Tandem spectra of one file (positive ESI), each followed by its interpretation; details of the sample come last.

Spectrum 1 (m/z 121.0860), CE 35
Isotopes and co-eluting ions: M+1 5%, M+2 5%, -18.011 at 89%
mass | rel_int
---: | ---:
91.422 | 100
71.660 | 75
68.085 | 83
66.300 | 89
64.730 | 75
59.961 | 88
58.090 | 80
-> Ion C5H13O3+, likely [M+H]+ of C5H12O3; structure open. Some main peaks are unassigned, so the spectrum may be mixed. It comes off at 18.4 min.

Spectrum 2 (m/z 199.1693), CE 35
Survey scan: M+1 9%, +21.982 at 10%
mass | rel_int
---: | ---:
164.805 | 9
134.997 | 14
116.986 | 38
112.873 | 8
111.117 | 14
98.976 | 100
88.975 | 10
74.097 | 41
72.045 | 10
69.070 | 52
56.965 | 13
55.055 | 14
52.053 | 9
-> Tentative composition C12H23O2+. Some main peaks are unassigned, so the spectrum may be mixed. It comes off at 18.5 min.

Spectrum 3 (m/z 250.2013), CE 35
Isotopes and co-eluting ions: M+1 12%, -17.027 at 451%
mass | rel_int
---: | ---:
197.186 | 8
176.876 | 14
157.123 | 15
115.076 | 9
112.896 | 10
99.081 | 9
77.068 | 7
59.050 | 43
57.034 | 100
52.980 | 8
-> Tentative composition C12H28NO4+. It comes off at 18.5 min.
Peaks:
m/z 57.034 C3H5O+
m/z 59.050 C3H7O+
m/z 99.081 C6H11O+
m/z 115.076 C6H11O2+
m/z 157.123 C9H17O2+ (C3H11NO2 lost)
Possible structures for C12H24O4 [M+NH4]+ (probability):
C=CCOCC(C)OCC(C)OCC(C)O: 0.31
2-[2-(2-prop-2-enoxypropoxy)propoxy]propan-1-ol, C=CCOC(C)COC(C)COC(C)CO: 0.05
none of these: 0.64

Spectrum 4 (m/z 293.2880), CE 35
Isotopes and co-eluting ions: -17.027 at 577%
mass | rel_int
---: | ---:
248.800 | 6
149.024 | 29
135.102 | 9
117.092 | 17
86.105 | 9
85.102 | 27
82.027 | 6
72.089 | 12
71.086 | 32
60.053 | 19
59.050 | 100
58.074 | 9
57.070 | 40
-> Ion C16H38NO3+, likely [M+NH4]+ of C16H34O3; structure open. What was isolated is the M+1 isotope of that ion. It comes off at 18.4 min.

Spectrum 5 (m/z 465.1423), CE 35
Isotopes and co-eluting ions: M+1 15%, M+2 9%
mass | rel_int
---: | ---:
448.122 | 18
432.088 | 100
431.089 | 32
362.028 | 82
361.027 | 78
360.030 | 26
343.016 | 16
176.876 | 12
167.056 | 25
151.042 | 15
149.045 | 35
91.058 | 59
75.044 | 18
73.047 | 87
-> Likely metal adduct ion. It comes off at 18.4 min.

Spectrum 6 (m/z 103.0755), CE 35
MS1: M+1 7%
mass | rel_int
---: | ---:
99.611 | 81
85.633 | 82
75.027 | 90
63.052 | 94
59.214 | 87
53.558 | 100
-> The ion is C5H11O2+. This scan alone may not settle the call. Some main peaks are unassigned, so the spectrum may be mixed. It comes off at 18.4 min.

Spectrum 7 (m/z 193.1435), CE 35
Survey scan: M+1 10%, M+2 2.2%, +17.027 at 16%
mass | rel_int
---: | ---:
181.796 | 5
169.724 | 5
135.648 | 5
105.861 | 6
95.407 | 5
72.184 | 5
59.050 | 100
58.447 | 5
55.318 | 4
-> The ion is C9H21O4+. It comes off at 18.5 min.
Peaks:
m/z 59.050 C3H7O+

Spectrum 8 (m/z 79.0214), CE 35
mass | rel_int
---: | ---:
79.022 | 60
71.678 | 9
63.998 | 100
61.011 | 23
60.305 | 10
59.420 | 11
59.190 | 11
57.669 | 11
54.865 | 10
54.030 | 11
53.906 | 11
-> Ion C2H7OS+, likely [M+H]+ of C2H6OS; structure open. It comes off at 18.5 min.
Peaks:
m/z 61.011 C2H5S+ (H2O lost)
m/z 79.022 C2H7OS+ (precursor)
Possible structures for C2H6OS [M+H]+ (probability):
Dimethyl sulfoxide, C[S+](C)[O-]: 0.20
2-Mercaptoethanol, OCCS: 0.07
none of these: 0.73

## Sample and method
Species: Vibrio cholerae
Instrument: Thermo Fusion Orbitrap
Material: bacterial cells
Strain: N16961 background
Method: hilic pos
Run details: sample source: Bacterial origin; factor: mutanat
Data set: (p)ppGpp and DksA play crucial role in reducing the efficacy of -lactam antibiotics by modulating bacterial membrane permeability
